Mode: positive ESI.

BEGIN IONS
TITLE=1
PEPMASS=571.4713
81.0703 81 C6H9+
83.0859 107 C6H11+
93.0702 77 C7H9+
95.0857 89 C7H11+
97.1014 129 C7H13+
107.0856 61 C8H11+
111.1169 63 C8H15+
121.1011 86 C9H13+
135.1166 58 C10H15+
571.4706 999 C37H63O4+ precursor
END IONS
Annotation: Best ion formula, uncertain: C37H63O4+. Elutes at 7.4 min.

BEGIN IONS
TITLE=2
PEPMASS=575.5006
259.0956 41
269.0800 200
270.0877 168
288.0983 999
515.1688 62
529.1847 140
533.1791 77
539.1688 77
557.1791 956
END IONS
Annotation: Best ion formula, uncertain: C37H67O4+. This scan alone may not settle the call. Elutes at 7.4 min.

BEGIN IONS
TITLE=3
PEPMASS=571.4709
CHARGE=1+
67.0548 157 C5H7+
69.0704 269 C5H9+
79.0547 146 C6H7+
81.0703 218 C6H9+
83.0859 353 C6H11+
93.0701 217 C7H9+
95.0858 216 C7H11+
97.1014 345 C7H13+
121.1011 225 C9H13+
571.4709 999 C37H63O4+ precursor
END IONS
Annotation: Best ion formula, uncertain: C37H63O4+. Elutes at 7.4 min.

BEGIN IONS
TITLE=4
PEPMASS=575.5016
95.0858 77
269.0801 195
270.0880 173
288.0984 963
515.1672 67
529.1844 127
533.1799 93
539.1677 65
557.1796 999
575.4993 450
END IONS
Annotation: The ion is C37H67O4+. This scan alone may not settle the call. Elutes at 7.4 min.

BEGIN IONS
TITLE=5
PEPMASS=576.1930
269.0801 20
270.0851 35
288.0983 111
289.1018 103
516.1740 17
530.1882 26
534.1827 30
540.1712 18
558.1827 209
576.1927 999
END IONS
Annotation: Best ion formula, uncertain: C32H31O10+. What was isolated is the M+1 isotope of that ion. Elutes at 7.4 min.

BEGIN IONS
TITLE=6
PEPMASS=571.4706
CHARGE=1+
67.0548 155 C5H7+
69.0704 288 C5H9+
81.0703 221 C6H9+
83.0859 350 C6H11+
93.0701 216 C7H9+
95.0857 210 C7H11+
97.1014 360 C7H13+
111.1169 159 C8H15+
121.1011 227 C9H13+
571.4706 999 C37H63O4+ precursor
END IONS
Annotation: Best ion formula, uncertain: C37H63O4+. Elutes at 7.4 min.

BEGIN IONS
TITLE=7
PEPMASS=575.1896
81.0703 101 C6H9+
83.0859 45 C6H11+
95.0857 120 C7H11+
109.1012 62 C8H13+
123.1168 47 C9H15+
285.0750 348 C16H13O5+
288.0984 207 C16H16O5+•
447.1278 49 C22H23O10+
557.1808 209 C32H29O9+
575.1893 999 C32H31O10+ precursor
END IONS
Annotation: The ion is C32H31O10+. This scan alone may not settle the call. Elutes at 7.5 min.

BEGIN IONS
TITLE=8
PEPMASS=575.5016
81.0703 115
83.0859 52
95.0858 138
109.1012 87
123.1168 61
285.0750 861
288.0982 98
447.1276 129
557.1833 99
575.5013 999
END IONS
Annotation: Best ion formula, uncertain: C37H67O4+. This scan alone may not settle the call. Elutes at 7.5 min.

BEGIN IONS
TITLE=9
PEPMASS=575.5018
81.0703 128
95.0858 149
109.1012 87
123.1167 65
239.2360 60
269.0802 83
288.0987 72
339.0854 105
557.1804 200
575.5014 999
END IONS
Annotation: By mass alone: 123.1167 C9H15+, 109.1012 C8H13+, 95.0858 C7H11+, 81.0703 C6H9+. No formula scored well. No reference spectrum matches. Elutes at 7.5 min.

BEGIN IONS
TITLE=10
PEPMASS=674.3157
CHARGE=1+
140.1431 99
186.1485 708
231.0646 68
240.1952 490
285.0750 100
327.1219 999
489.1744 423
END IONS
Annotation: By mass alone: 140.1431 C9H18N+. Tentative formulas, best first: C35H48NO12+ (score 0.27, explains 97%). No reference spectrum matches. Elutes at 7.5 min.

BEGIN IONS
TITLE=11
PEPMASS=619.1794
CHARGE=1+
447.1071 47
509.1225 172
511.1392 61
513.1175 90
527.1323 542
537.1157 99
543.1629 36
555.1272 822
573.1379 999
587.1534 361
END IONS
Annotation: Losses from the precursor: CH4O to 587.1534, C2H6O to 573.1379. Tentative formulas, best first: C33H31O12+ (score 0.25, explains 98%); C31H32NaO12+ (score 0.20, explains 98%). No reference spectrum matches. Elutes at 7.5 min.

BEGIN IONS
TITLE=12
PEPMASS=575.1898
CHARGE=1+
71.0860 32
81.0703 41 C6H9+
95.0857 55 C7H11+
269.0802 857 C16H13O4+
270.0892 53
288.0975 55
515.1712 45 C30H27O8+
557.1797 999 C30H30NaO9+
575.1927 79 C30H32NaO10+ precursor
END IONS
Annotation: Best ion formula, uncertain: C30H32NaO10+. Elutes at 7.5 min.

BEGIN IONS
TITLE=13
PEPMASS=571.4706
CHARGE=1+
67.0548 148 C5H7+
69.0704 273 C5H9+
81.0703 214 C6H9+
83.0859 344 C6H11+
93.0702 206 C7H9+
95.0858 198 C7H11+
97.1014 350 C7H13+
107.0856 150 C8H11+
121.1011 200 C9H13+
571.4708 999 C37H63O4+ precursor
END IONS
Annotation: Best ion formula, uncertain: C37H63O4+. Elutes at 7.5 min.

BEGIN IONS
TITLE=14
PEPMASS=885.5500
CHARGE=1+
547.2328 984 C33H31N4O4+
579.2602 115 C34H35N4O5+
593.2685 52
606.2455 262 C35H34N4O6+•
607.2535 999 C35H35N4O6+
857.5547 49 C54H73N4O5+
885.5491 192 C55H73N4O6+ precursor
END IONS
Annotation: [M+H]+ of C55H72N4O6; a weak lead is Pheophytin-b, C=Cc1c(C)c2cc3nc(c4c5[nH]c(cc6nc(cc1[nH]2)C(C=O)=C6CC)c(C)c5C(=O)C4C(=O)OC)C(CCC(=O)OCC=C(C)CCCC(C)CCCC(C)CCCC(C)C)C3C or something close to it. Class: Tetrapyrroles and derivatives. Elutes at 7.5 min.
Chance of each structure for C55H72N4O6 [M+H]+: Pheophytin-b, C=Cc1c(C)c2cc3nc(c4c5[nH]c(cc6nc(cc1[nH]2)C(C=O)=C6CC)c(C)c5C(=O)C4C(=O)OC)C(CCC(=O)OCC=C(C)CCCC(C)CCCC(C)CCCC(C)C)C3C, p=0.66; something else, p=0.34

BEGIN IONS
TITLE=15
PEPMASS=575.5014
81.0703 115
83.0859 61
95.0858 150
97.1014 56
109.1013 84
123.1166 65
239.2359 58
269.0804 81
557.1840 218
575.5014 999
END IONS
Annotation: By mass alone: 123.1166 C9H15+, 109.1013 C8H13+, 97.1014 C7H13+, 95.0858 C7H11+, 83.0859 C6H11+, 81.0703 C6H9+. No formula scored well. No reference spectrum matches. Elutes at 7.6 min.

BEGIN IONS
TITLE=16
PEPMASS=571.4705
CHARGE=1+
67.0548 150 C5H7+
69.0704 292 C5H9+
81.0703 227 C6H9+
83.0859 379 C6H11+
93.0701 227 C7H9+
95.0858 207 C7H11+
97.1014 348 C7H13+
121.1011 231 C9H13+
135.1166 150 C10H15+
571.4708 999 C37H63O4+ precursor
END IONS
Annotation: Best ion formula, uncertain: C37H63O4+. Elutes at 7.6 min.

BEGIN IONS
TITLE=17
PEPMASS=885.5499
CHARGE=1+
547.2328 966 C33H31N4O4+
579.2586 106 C34H35N4O5+
593.2751 51 C35H37N4O5+
606.2456 256 C35H34N4O6+•
607.2537 999 C35H35N4O6+
857.5542 59 C54H73N4O5+
885.5483 186 C55H73N4O6+ precursor
END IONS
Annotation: [M+H]+ of C55H72N4O6; a weak lead is Pheophytin-b, C=Cc1c(C)c2cc3nc(c4c5[nH]c(cc6nc(cc1[nH]2)C(C=O)=C6CC)c(C)c5C(=O)C4C(=O)OC)C(CCC(=O)OCC=C(C)CCCC(C)CCCC(C)CCCC(C)C)C3C or something close to it. Class: Tetrapyrroles and derivatives. Elutes at 7.6 min.
Chance of each structure for C55H72N4O6 [M+H]+: Pheophytin-b, C=Cc1c(C)c2cc3nc(c4c5[nH]c(cc6nc(cc1[nH]2)C(C=O)=C6CC)c(C)c5C(=O)C4C(=O)OC)C(CCC(=O)OCC=C(C)CCCC(C)CCCC(C)CCCC(C)C)C3C, p=0.67; something else, p=0.33

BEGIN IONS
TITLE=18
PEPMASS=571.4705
81.0703 84 C6H9+
83.0859 118 C6H11+
93.0701 76 C7H9+
95.0858 86 C7H11+
97.1014 143 C7H13+
107.0856 53 C8H11+
111.1169 66 C8H15+
121.1011 94 C9H13+
135.1166 63 C10H15+
571.4706 999 C37H63O4+ precursor
END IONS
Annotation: Best ion formula, uncertain: C37H63O4+. Elutes at 7.6 min.

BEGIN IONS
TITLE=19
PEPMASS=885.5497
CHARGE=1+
547.2327 929 C33H31N4O4+
579.2572 114
593.2756 46 C35H37N4O5+
606.2461 233 C35H34N4O6+•
607.2534 999 C35H35N4O6+
857.5578 53 C54H73N4O5+
885.5499 185 C55H73N4O6+ precursor
END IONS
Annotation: [M+H]+ of C55H72N4O6; a weak lead is Pheophytin-b, C=Cc1c(C)c2cc3nc(c4c5[nH]c(cc6nc(cc1[nH]2)C(C=O)=C6CC)c(C)c5C(=O)C4C(=O)OC)C(CCC(=O)OCC=C(C)CCCC(C)CCCC(C)CCCC(C)C)C3C or something close to it. Class: Tetrapyrroles and derivatives. Elutes at 7.6 min.
Chance of each structure for C55H72N4O6 [M+H]+: Pheophytin-b, C=Cc1c(C)c2cc3nc(c4c5[nH]c(cc6nc(cc1[nH]2)C(C=O)=C6CC)c(C)c5C(=O)C4C(=O)OC)C(CCC(=O)OCC=C(C)CCCC(C)CCCC(C)CCCC(C)C)C3C, p=0.67; something else, p=0.33

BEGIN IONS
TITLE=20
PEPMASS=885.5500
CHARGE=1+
547.2327 922 C33H31N4O4+
579.2582 122 C34H35N4O5+
593.2720 43
606.2455 255 C35H34N4O6+•
607.2534 999 C35H35N4O6+
857.5552 49 C54H73N4O5+
885.5492 191 C55H73N4O6+ precursor
END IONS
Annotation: [M+H]+ of C55H72N4O6; a weak lead is Pheophytin-b, C=Cc1c(C)c2cc3nc(c4c5[nH]c(cc6nc(cc1[nH]2)C(C=O)=C6CC)c(C)c5C(=O)C4C(=O)OC)C(CCC(=O)OCC=C(C)CCCC(C)CCCC(C)CCCC(C)C)C3C or something close to it. Class: Tetrapyrroles and derivatives. Elutes at 7.6 min.
Chance of each structure for C55H72N4O6 [M+H]+: Pheophytin-b, C=Cc1c(C)c2cc3nc(c4c5[nH]c(cc6nc(cc1[nH]2)C(C=O)=C6CC)c(C)c5C(=O)C4C(=O)OC)C(CCC(=O)OCC=C(C)CCCC(C)CCCC(C)CCCC(C)C)C3C, p=0.67; something else, p=0.33

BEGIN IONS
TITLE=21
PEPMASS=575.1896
81.0703 116 C6H9+
83.0859 53 C6H11+
95.0857 139 C7H11+
109.1012 83 C8H13+
123.1167 60 C9H15+
269.0801 379
288.0983 56
515.1688 310 C28H28NaO8+
557.1795 999 C30H30NaO9+
575.1904 850 C30H32NaO10+ precursor
END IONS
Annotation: Best ion formula, uncertain: C30H32NaO10+. Elutes at 7.6 min.

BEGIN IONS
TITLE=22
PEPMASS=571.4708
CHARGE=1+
57.0706 160 C4H9+
67.0548 161 C5H7+
69.0704 298 C5H9+
81.0703 230 C6H9+
83.0859 380 C6H11+
93.0702 223 C7H9+
95.0858 233 C7H11+
97.1014 390 C7H13+
121.1012 235 C9H13+
571.4709 999 C37H63O4+ precursor
END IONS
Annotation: Best ion formula, uncertain: C37H63O4+. Elutes at 7.6 min.

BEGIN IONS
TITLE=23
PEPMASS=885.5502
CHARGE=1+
533.2592 34
547.2328 966 C33H31N4O4+
579.2579 111 C34H35N4O5+
592.2709 30
593.2767 42 C35H37N4O5+
606.2455 230 C35H34N4O6+•
607.2535 999 C35H35N4O6+
857.5568 51 C54H73N4O5+
885.5491 183 C55H73N4O6+ precursor
END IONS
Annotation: [M+H]+ of C55H72N4O6; a weak lead is Pheophytin-b, C=Cc1c(C)c2cc3nc(c4c5[nH]c(cc6nc(cc1[nH]2)C(C=O)=C6CC)c(C)c5C(=O)C4C(=O)OC)C(CCC(=O)OCC=C(C)CCCC(C)CCCC(C)CCCC(C)C)C3C or something close to it. Class: Tetrapyrroles and derivatives. Elutes at 7.6 min.
Chance of each structure for C55H72N4O6 [M+H]+: Pheophytin-b, C=Cc1c(C)c2cc3nc(c4c5[nH]c(cc6nc(cc1[nH]2)C(C=O)=C6CC)c(C)c5C(=O)C4C(=O)OC)C(CCC(=O)OCC=C(C)CCCC(C)CCCC(C)CCCC(C)C)C3C, p=0.67; something else, p=0.33

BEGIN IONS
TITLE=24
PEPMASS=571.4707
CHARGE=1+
55.0549 163 C4H7+
69.0704 283 C5H9+
81.0703 209 C6H9+
83.0859 382 C6H11+
93.0702 223 C7H9+
95.0858 223 C7H11+
97.1014 338 C7H13+
121.1011 220 C9H13+
135.1165 167 C10H15+
571.4709 999 C37H63O4+ precursor
END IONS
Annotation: Best ion formula, uncertain: C37H63O4+. Elutes at 7.6 min.

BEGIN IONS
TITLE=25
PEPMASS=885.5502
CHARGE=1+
547.2327 907 C33H31N4O4+
579.2584 120 C34H35N4O5+
593.2740 35
606.2459 242 C35H34N4O6+•
607.2535 999 C35H35N4O6+
857.5538 45
885.5504 174 C55H73N4O6+ precursor
END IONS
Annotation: [M+H]+ of C55H72N4O6; a weak lead is Pheophytin-b, C=Cc1c(C)c2cc3nc(c4c5[nH]c(cc6nc(cc1[nH]2)C(C=O)=C6CC)c(C)c5C(=O)C4C(=O)OC)C(CCC(=O)OCC=C(C)CCCC(C)CCCC(C)CCCC(C)C)C3C or something close to it. Class: Tetrapyrroles and derivatives. Elutes at 7.6 min.
Chance of each structure for C55H72N4O6 [M+H]+: Pheophytin-b, C=Cc1c(C)c2cc3nc(c4c5[nH]c(cc6nc(cc1[nH]2)C(C=O)=C6CC)c(C)c5C(=O)C4C(=O)OC)C(CCC(=O)OCC=C(C)CCCC(C)CCCC(C)CCCC(C)C)C3C, p=0.67; something else, p=0.33

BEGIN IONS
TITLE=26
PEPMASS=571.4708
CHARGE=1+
67.0548 162 C5H7+
69.0704 311 C5H9+
81.0703 223 C6H9+
83.0859 392 C6H11+
93.0702 228 C7H9+
95.0858 225 C7H11+
97.1014 384 C7H13+
111.1169 172 C8H15+
121.1012 231 C9H13+
571.4708 999 C37H63O4+ precursor
END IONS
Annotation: Best ion formula, uncertain: C37H63O4+. Elutes at 7.7 min.

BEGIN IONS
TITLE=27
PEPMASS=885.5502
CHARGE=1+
547.2329 934 C33H31N4O4+
579.2597 99 C34H35N4O5+
593.2725 37
606.2460 233 C35H34N4O6+•
607.2536 999 C35H35N4O6+
857.5543 41 C54H73N4O5+
885.5496 163 C55H73N4O6+ precursor
END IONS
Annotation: [M+H]+ of C55H72N4O6; a weak lead is Pheophytin-b, C=Cc1c(C)c2cc3nc(c4c5[nH]c(cc6nc(cc1[nH]2)C(C=O)=C6CC)c(C)c5C(=O)C4C(=O)OC)C(CCC(=O)OCC=C(C)CCCC(C)CCCC(C)CCCC(C)C)C3C or something close to it. Class: Tetrapyrroles and derivatives. Elutes at 7.7 min.
Chance of each structure for C55H72N4O6 [M+H]+: Pheophytin-b, C=Cc1c(C)c2cc3nc(c4c5[nH]c(cc6nc(cc1[nH]2)C(C=O)=C6CC)c(C)c5C(=O)C4C(=O)OC)C(CCC(=O)OCC=C(C)CCCC(C)CCCC(C)CCCC(C)C)C3C, p=0.67; something else, p=0.33

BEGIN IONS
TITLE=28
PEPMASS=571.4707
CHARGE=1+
69.0704 310 C5H9+
81.0703 256 C6H9+
83.0859 404 C6H11+
93.0702 238 C7H9+
95.0858 219 C7H11+
97.1014 379 C7H13+
107.0856 172 C8H11+
111.1169 172 C8H15+
121.1011 258 C9H13+
571.4708 999 C37H63O4+ precursor
END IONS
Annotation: Best ion formula, uncertain: C37H63O4+. Elutes at 7.7 min.

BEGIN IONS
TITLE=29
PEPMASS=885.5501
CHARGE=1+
547.2327 946 C33H31N4O4+
579.2590 116 C34H35N4O5+
593.2738 37
606.2461 230 C35H34N4O6+•
607.2534 999 C35H35N4O6+
857.5566 49 C54H73N4O5+
885.5494 176 C55H73N4O6+ precursor
END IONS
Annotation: [M+H]+ of C55H72N4O6; a weak lead is Pheophytin-b, C=Cc1c(C)c2cc3nc(c4c5[nH]c(cc6nc(cc1[nH]2)C(C=O)=C6CC)c(C)c5C(=O)C4C(=O)OC)C(CCC(=O)OCC=C(C)CCCC(C)CCCC(C)CCCC(C)C)C3C or something close to it. Class: Tetrapyrroles and derivatives. Elutes at 7.7 min.
Chance of each structure for C55H72N4O6 [M+H]+: Pheophytin-b, C=Cc1c(C)c2cc3nc(c4c5[nH]c(cc6nc(cc1[nH]2)C(C=O)=C6CC)c(C)c5C(=O)C4C(=O)OC)C(CCC(=O)OCC=C(C)CCCC(C)CCCC(C)CCCC(C)C)C3C, p=0.67; something else, p=0.33

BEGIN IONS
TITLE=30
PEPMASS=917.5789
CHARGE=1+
503.2428 159
551.2647 912 C33H35N4O4+
552.2742 387 C35H38NO5+
565.2433 294 C33H33N4O5+
579.2599 564 C34H35N4O5+
606.2432 128
607.2532 363 C35H35N4O6+
639.2799 999 C36H39N4O7+
885.5502 297 C55H73N4O6+
917.5729 467 C56H77N4O7+ precursor
END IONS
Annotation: Best ion formula, uncertain: C56H77N4O7+. Elutes at 7.7 min.
Chance of each structure for C56H76N4O7 [M+H]+: C=Cc1c(C)c2cc3nc(c4c5nc(cc6[nH]c(cc1[nH]2)c(C)c6CC)C(C)=C5C(=O)OC4(OC)C(=O)OC)C(CCC(=O)OCC=C(C)CCCC(C)CCCC(C)CCCC(C)C)C3C, p=0.27; C=Cc1c2[nH]c(c1C)C=C1N=C(C(=C(O)C(=O)OC)C3=NC(=CC4=NC(=C2)C(C)=C4CC)C(C)=C3C(=O)OC)C(CCC(=O)OCC=C(C)CCCC(C)CCCC(C)CCCC(C)C)C1C, p=0.04; something else, p=0.69

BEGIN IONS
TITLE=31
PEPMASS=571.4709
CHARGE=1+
67.0548 171 C5H7+
69.0704 325 C5H9+
81.0703 224 C6H9+
83.0859 391 C6H11+
93.0702 223 C7H9+
95.0858 232 C7H11+
97.1014 384 C7H13+
107.0856 161 C8H11+
121.1011 245 C9H13+
571.4709 999 C37H63O4+ precursor
END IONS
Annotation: Best ion formula, uncertain: C37H63O4+. Elutes at 7.7 min.

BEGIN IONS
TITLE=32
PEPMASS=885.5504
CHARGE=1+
533.2562 31
547.2328 913 C33H31N4O4+
579.2594 102 C34H35N4O5+
593.2745 53 C35H37N4O5+
606.2454 254 C35H34N4O6+•
607.2537 999 C35H35N4O6+
857.5555 51 C54H73N4O5+
885.5502 215 C55H73N4O6+ precursor
END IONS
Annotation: [M+H]+ of C55H72N4O6; a weak lead is Pheophytin-b, C=Cc1c(C)c2cc3nc(c4c5[nH]c(cc6nc(cc1[nH]2)C(C=O)=C6CC)c(C)c5C(=O)C4C(=O)OC)C(CCC(=O)OCC=C(C)CCCC(C)CCCC(C)CCCC(C)C)C3C or something close to it. Class: Tetrapyrroles and derivatives. Elutes at 7.7 min.
Chance of each structure for C55H72N4O6 [M+H]+: Pheophytin-b, C=Cc1c(C)c2cc3nc(c4c5[nH]c(cc6nc(cc1[nH]2)C(C=O)=C6CC)c(C)c5C(=O)C4C(=O)OC)C(CCC(=O)OCC=C(C)CCCC(C)CCCC(C)CCCC(C)C)C3C, p=0.67; something else, p=0.33

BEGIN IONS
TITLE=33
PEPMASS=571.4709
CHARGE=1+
57.0705 162 C4H9+
67.0548 160 C5H7+
69.0704 284 C5H9+
81.0703 215 C6H9+
83.0859 355 C6H11+
93.0702 226 C7H9+
95.0858 213 C7H11+
97.1014 375 C7H13+
121.1011 249 C9H13+
571.4707 999 C37H63O4+ precursor
END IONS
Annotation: Best ion formula, uncertain: C37H63O4+. Elutes at 7.7 min.

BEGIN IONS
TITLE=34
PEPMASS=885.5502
547.2327 683 C33H31N4O4+
579.2583 82 C34H35N4O5+
593.2736 45 C35H37N4O5+
606.2457 195 C35H34N4O6+•
607.2534 999 C35H35N4O6+
857.5566 116 C54H73N4O5+
867.5378 36
885.5497 653 C55H73N4O6+ precursor
END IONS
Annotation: [M+H]+ of C55H72N4O6; a weak lead is Pheophytin-b, C=Cc1c(C)c2cc3nc(c4c5[nH]c(cc6nc(cc1[nH]2)C(C=O)=C6CC)c(C)c5C(=O)C4C(=O)OC)C(CCC(=O)OCC=C(C)CCCC(C)CCCC(C)CCCC(C)C)C3C or something close to it. Class: Tetrapyrroles and derivatives. Elutes at 7.7 min.
Chance of each structure for C55H72N4O6 [M+H]+: Pheophytin-b, C=Cc1c(C)c2cc3nc(c4c5[nH]c(cc6nc(cc1[nH]2)C(C=O)=C6CC)c(C)c5C(=O)C4C(=O)OC)C(CCC(=O)OCC=C(C)CCCC(C)CCCC(C)CCCC(C)C)C3C, p=0.66; something else, p=0.34

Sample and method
Sample origin: Senna alexandrina
Acquired on: Orbitrap Fusion
Study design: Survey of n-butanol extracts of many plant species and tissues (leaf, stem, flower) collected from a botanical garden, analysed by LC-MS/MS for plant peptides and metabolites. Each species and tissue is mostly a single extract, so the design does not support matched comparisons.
Run details: material: flower; setting: botanical garden, adult live plants
Project: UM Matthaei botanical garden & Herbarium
